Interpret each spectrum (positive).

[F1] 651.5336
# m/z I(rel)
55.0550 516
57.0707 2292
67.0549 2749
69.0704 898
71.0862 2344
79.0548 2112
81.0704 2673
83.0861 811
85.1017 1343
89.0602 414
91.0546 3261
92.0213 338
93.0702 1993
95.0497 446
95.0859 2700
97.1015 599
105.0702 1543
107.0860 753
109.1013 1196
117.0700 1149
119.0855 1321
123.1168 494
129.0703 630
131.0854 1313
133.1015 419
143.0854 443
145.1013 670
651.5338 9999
Fragments: 95.0859 C7H11+, 91.0546 C7H7+, 81.0704 C6H9+, 67.0549 C5H7+. Best ion formula, uncertain: C43H71O4+. Elutes at 837 s.

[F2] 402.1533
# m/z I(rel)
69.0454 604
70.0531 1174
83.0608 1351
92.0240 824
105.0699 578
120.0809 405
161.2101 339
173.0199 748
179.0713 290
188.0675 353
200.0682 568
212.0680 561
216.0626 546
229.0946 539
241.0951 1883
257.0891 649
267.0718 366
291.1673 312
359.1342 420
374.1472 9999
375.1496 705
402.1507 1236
Tentative formulas, best first: C15H25N5O6P+ (score 0.15, explains 85%). Fragments with one fitting formula: 92.0240 C4H2N3+, 83.0608 C4H7N2+, 69.0454 C3H5N2+. Elutes at 840 s.

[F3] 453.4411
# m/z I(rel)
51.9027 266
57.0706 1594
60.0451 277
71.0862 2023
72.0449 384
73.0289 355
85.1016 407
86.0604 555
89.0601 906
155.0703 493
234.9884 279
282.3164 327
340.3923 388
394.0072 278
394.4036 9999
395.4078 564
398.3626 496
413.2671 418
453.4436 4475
Peaks explained: 71.0862 C5H11+, 57.0706 C4H9+. Likely formula C28H56N2O2 ([M+H]+, ion C28H57N2O2+). Elutes at 838 s.

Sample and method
Source: Homo sapiens
Acquired on: Q-Exactive MS
Study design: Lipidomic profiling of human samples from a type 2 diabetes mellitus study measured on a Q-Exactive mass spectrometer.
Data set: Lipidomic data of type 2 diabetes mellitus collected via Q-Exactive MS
